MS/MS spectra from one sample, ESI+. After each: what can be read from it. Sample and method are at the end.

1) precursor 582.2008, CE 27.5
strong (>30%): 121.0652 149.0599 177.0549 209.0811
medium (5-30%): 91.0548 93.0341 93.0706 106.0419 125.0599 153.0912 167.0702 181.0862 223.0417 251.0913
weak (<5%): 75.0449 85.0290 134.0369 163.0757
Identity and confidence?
Ranked ion formulas (unconfirmed): C21H37NNaO16+ (score 0.66, explains 95%). If right, neutral C21H37NO16, [M+Na]+. If C21H37NNaO16+: assigned ions: 251.0913 C13H15O5+, 209.0811 C11H13O4+, 181.0862 C10H13O3+, 177.0549 C10H9O3+, 167.0702 C9H11O3+, 153.0912 C9H13O2+, 149.0599 C9H9O2+, 125.0599 C7H9O2+, 121.0652 C8H9O+, 93.0706 C7H9+, 93.0341 C6H5O+, 91.0548 C7H7+, 85.0290 C4H5O2+, 75.0449 C3H7O2+. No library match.

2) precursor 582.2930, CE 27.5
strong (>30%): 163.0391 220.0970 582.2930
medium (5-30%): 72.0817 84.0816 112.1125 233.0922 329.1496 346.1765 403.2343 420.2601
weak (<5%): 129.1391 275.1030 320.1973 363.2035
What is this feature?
Fragments with one fitting formula: 112.1125 C7H14N+. No confident formula. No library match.

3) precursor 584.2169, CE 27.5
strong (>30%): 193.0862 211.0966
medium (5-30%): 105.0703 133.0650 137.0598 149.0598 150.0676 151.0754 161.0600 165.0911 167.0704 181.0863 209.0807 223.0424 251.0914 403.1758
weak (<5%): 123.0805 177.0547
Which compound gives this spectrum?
Fragments with one fitting formula: 105.0703 C8H9+. Ranked ion formulas (unconfirmed): C23H38NO16+ (score 0.44, explains 100%); C21H39NNaO16+ (score 0.17, explains 97%). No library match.

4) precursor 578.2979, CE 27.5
strong (>30%): 86.0607 [C4H8NO+] 120.0810 [C8H10N+] 578.2975 [C31H40N5O6+ (precursor)]
medium (5-30%): 84.0814 [C5H10N+] 134.0602 [C8H8NO+] 136.0758 [C8H10NO+] 157.0971 [C7H13N2O2+] 168.0894 185.0920 [C8H13N2O3+] 197.1287 [C10H17N2O2+] 202.1227 [C13H16NO+] 225.1232 [C11H17N2O3+] 252.1706 [C13H22N3O2+] 296.1606 [C14H22N3O4+]
weak (<5%): 68.0502 [C4H6N+] 114.0554 [C5H8NO2+] 278.1506 [C14H20N3O3+] 561.2725 [C31H37N4O6+ loss of NH3]
Identity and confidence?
C31H40N5O6+; most likely C31H39N5O6 as [M+H]+. No structure assigned. (p = 0.83).

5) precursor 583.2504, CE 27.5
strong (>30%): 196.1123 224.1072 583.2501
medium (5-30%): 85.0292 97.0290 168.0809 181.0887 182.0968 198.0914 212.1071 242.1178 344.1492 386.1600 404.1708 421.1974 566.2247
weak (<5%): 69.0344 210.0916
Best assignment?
Ranked ion formulas (unconfirmed): C27H39N2O12+ (score 0.69, explains 92%); C28H43N2O7S2+ (score 0.09, explains 92%). If right, neutral C27H35NO12, [M+NH4]+. If C27H39N2O12+: fragments: 566.2247 C27H36NO12+, 421.1974 C21H29N2O7+, 404.1708 C21H26NO7+, 386.1600 C21H24NO6+, 344.1492 C19H22NO5+, 242.1178 C15H16NO2+, 224.1072 C15H14NO+, 212.1071 C14H14NO+, 210.0916 C14H12NO+, 198.0914 C13H12NO+, 196.1123 C14H14N+, 182.0968 C13H12N+, 168.0809 C12H10N+, 97.0290 C5H5O2+, 85.0292 C4H5O2+, 69.0344 C4H5O+. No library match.

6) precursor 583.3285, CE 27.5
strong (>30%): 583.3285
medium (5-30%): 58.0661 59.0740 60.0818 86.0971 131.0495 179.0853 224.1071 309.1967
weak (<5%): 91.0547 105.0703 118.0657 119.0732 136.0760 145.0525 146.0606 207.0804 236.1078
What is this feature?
Fragments with one fitting formula: 136.0760 C8H10NO+, 118.0657 C8H8N+, 105.0703 C8H9+, 91.0547 C7H7+, 86.0971 C5H12N+. Possible markers: 136.0760 (tyrosine immonium), 91.0547 (benzyl or tropylium), 86.0971 (leucine or isoleucine immonium). No confident formula. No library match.

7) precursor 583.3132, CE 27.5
strong (>30%): 100.1126 [C6H14N+]
medium (5-30%): 583.3124 [C31H43N4O7+ (precursor)]
Best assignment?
Ion formula probably C31H43N4O7+. (p = 0.52).

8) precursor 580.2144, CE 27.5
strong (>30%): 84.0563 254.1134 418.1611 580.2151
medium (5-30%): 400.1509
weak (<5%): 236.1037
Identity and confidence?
Losses from the precursor: C6H10O5 to 418.1611. Ranked ion formulas (unconfirmed): C26H34N3O12+ (score 0.37, explains 93%). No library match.

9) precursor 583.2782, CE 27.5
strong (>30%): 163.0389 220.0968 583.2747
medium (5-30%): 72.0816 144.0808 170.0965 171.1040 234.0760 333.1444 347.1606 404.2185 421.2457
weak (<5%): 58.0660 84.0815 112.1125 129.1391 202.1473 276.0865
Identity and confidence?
Fragments with one fitting formula: 170.0965 C12H12N+, 144.0808 C10H10N+, 129.1391 C7H17N2+, 112.1125 C7H14N+, 84.0815 C5H10N+. Ranked ion formulas (unconfirmed): C33H40N2NaO6+ (score 0.08, explains 93%). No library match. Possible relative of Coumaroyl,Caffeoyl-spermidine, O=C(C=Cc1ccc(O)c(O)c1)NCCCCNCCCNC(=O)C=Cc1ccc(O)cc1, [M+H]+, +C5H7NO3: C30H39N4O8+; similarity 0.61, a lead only.

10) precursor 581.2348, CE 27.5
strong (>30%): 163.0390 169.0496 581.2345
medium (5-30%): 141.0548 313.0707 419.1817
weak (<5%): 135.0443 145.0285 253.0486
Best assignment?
Losses from the precursor: C6H10O5 to 419.1817. Fragments with one fitting formula: 141.0548 C7H9O3+. Ranked ion formulas (unconfirmed): C27H37N2O12+ (score 0.37, explains 96%). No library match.

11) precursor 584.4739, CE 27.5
strong (>30%): 89.0604 [C4H9O2+] 567.4463 [C30H63O9+ loss of NH3] 584.4760 [C30H66NO9+ (precursor)]
medium (5-30%): 57.0709 [C4H9+] 71.0864 [C5H11+] 85.1019 [C6H13+] 133.0863 [C6H13O3+] 177.1123 [C8H17O4+] 371.2267
weak (<5%): 73.0656 221.1389 329.3047
Annotation?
[M+NH4]+ of C30H62O9; probably CCCCCCCCCCCCCCOCCOCCOCCOCCOCCOCCOCCOCCO or a near isomer. (p = 0.70).
Candidates for C30H62O9 [M+NH4]+, with the chance of each: 0.70 CCCCCCCCCCCCCCOCCOCCOCCOCCOCCOCCOCCOCCO | 0.30 other

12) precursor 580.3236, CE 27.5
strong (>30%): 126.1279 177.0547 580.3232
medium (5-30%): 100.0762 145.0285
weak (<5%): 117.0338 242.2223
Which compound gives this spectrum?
Ranked ion formulas (unconfirmed): C29H46N3O9+ (score 0.69, explains 100%). If right, neutral C29H45N3O9, [M+H]+. If C29H46N3O9+: assigned ions: 242.2223 C13H28N3O+, 177.0547 C10H9O3+, 145.0285 C9H5O2+, 126.1279 C8H16N+, 100.0762 C5H10NO+. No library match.

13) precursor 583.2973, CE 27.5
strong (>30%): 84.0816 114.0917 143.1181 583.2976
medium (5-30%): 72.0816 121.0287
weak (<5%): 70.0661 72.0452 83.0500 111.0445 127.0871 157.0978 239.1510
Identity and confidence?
Fragments with one fitting formula: 143.1181 C7H15N2O+, 114.0917 C6H12NO+, 111.0445 C6H7O2+. No confident formula. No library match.

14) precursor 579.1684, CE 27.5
strong (>30%): 579.1680 [C25H32NaO14+ (precursor)]
medium (5-30%): 95.0109 [C3H4NaO2+] 167.0702 [C9H11O3+] 185.0422 [C6H10NaO5+]
weak (<5%): 83.0110 [C2H4NaO2+] 95.0609 96.0188 112.0132 113.0213 [C3H6NaO3+] 161.0610 [C10H9O2+] 173.0600 [C11H9O2+] 185.0566 193.0864 [C11H13O3+] 203.0543 220.0345 [C9H9NaO5+•] 365.1206 [C16H22NaO8+] 381.1140 557.2440
Best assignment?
Ion formula probably C25H32NaO14+. (p = 0.62).

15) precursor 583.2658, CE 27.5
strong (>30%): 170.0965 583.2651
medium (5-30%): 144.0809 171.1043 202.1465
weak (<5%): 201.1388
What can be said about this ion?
Fragments with one fitting formula: 170.0965 C12H12N+, 144.0809 C10H10N+. Ranked ion formulas (unconfirmed): C31H39N2O9+ (score 0.26, explains 100%). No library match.

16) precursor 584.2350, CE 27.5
strong (>30%): 167.0704 [C9H11O3+] 193.0862 [C11H13O3+] 207.0654 [C11H11O4+] 215.0705 [C13H11O3+] 249.1124 [C14H17O4+] 369.1334 387.1441 [C21H23O7+]
medium (5-30%): 161.0597 [C10H9O2+] 181.0495 [C9H9O4+] 187.0757 [C12H11O2+] 189.0548 [C11H9O3+] 233.0805 [C13H13O4+] 259.0757 [C18H11O2+] 287.0711 [C19H11O3+] 305.0810 [C19H13O4+] 319.0965 [C20H15O4+] 337.1066 351.1227
What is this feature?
C27H38NO13+; most likely C27H34O13 as [M+NH4]+. No structure assigned. (p = 0.99).

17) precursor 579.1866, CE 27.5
strong (>30%): 417.1333 [C25H21O6+]
medium (5-30%): 69.0343 [C4H5O+] 85.0291 [C4H5O2+] 121.0286 [C7H5O2+] 282.0889 299.0913 [C17H15O5+] 371.0911 [C23H15O5+] 386.1147 [C24H18O5+•] 579.1857 [C31H31O11+ (precursor)]
weak (<5%): 97.0288 388.0935 459.1439
What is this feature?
C31H31O11+; most likely C31H30O11 as [M+H]+. No structure assigned. (p = 0.84).

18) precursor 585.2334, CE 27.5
strong (>30%): 359.1488 [C20H23O6+]
medium (5-30%): 111.0444 [C6H7O2+] 121.0286 [C7H5O2+] 125.0600 [C7H9O2+] 151.0390 [C8H7O3+] 153.0546 [C8H9O3+] 186.0916 240.0786 253.0851 253.1225 [C17H17O2+] 295.0988 299.1284 [C18H19O4+] 309.1137 [C19H17O4+] 313.1072 [C18H17O5+] 313.1440 [C19H21O4+] 327.1226 [C19H19O5+] 371.1492 [C21H23O6+] 389.1593 [C21H25O7+]
Identity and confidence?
C31H37O11+; most likely C31H36O11 as [M+H]+. No structure assigned. (p = 0.80).
Candidates for C31H36O11 [M+H]+, with the chance of each: 0.15 COc1cc(C(=O)C(CO)Oc2c(OC)cc(C3Oc4c(OC)cc(CCCO)cc4C3CO)cc2OC)ccc1O (in silico) | 0.85 other

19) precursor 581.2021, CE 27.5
strong (>30%): 151.0391 [C8H7O3+] 153.0547 [C8H9O3+] 181.0494 [C9H9O4+] 323.0914 [C19H15O5+] 355.1177 [C20H19O6+]
medium (5-30%): 65.0394 [C5H5+] 93.0339 [C6H5O+] 111.0444 [C6H7O2+] 121.0287 [C7H5O2+] 125.0600 [C7H9O2+] 137.0597 [C8H9O2+] 167.0705 [C9H11O3+] 252.0780 [C16H12O3+•] 267.1016 [C17H15O3+] 277.0870 [C18H13O3+] 295.0969 [C18H15O4+] 367.1164 385.1281 [C21H21O7+]
Which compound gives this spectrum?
Ion formula probably C31H33O11+. (p = 0.79).

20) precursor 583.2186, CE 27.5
strong (>30%): 137.0600 [C8H9O2+] 151.0391 [C8H7O3+] 191.0704 [C11H11O3+] 387.1431
medium (5-30%): 103.0548 [C8H7+] 131.0494 [C9H7O+] 163.0751 [C10H11O2+] 167.0704 [C9H11O3+] 181.0500 [C9H9O4+] 263.0916 [C14H15O5+]
weak (<5%): 107.0497 148.0517 170.0972 173.0602 [C11H9O2+] 175.0752 [C11H11O2+] 178.0619 355.1192
Best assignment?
C31H35O11+; most likely C31H34O11 as [M+H]+. No structure assigned. (p = 0.83).

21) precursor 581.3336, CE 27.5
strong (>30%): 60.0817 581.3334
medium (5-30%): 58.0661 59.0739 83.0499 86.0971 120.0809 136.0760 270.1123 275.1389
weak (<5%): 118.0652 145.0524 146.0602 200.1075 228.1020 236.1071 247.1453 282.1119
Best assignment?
Fragments with one fitting formula: 136.0760 C8H10NO+, 120.0809 C8H10N+, 86.0971 C5H12N+. Possible markers: 136.0760 (tyrosine immonium), 86.0971 (leucine or isoleucine immonium). No confident formula. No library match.

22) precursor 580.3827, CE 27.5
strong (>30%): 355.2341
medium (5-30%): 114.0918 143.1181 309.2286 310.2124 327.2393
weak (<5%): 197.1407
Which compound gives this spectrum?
Fragments with one fitting formula: 143.1181 C7H15N2O+, 114.0918 C6H12NO+. No confident formula. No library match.

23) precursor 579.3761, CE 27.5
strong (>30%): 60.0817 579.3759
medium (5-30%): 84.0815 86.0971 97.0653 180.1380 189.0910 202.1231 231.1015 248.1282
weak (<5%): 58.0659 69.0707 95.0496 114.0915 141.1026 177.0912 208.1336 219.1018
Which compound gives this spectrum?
Fragments with one fitting formula: 141.1026 C7H13N2O+, 114.0915 C6H12NO+, 97.0653 C6H9O+, 95.0496 C6H7O+, 86.0971 C5H12N+, 84.0815 C5H10N+. No confident formula. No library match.

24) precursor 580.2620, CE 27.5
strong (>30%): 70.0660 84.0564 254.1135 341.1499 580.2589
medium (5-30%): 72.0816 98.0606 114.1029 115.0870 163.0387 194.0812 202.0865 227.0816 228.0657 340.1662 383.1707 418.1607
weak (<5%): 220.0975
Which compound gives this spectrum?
Fragments with one fitting formula: 115.0870 C5H11N2O+, 114.1029 C5H12N3+, 98.0606 C5H8NO+. No confident formula. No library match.

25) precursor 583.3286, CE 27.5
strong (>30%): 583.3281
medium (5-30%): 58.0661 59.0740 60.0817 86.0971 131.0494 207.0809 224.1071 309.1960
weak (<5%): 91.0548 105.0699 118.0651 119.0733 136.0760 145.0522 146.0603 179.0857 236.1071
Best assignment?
Fragments with one fitting formula: 136.0760 C8H10NO+, 118.0651 C8H8N+, 105.0699 C8H9+, 91.0548 C7H7+, 86.0971 C5H12N+. Possible markers: 136.0760 (tyrosine immonium), 91.0548 (benzyl or tropylium), 86.0971 (leucine or isoleucine immonium). No confident formula. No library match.

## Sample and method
Organism listed for the study: Selaginella moellendorffii
Instrument: Q Exactive
Title: Reference metabolome of Selaginella moellendorffii, several tissues, redundant spectra removed
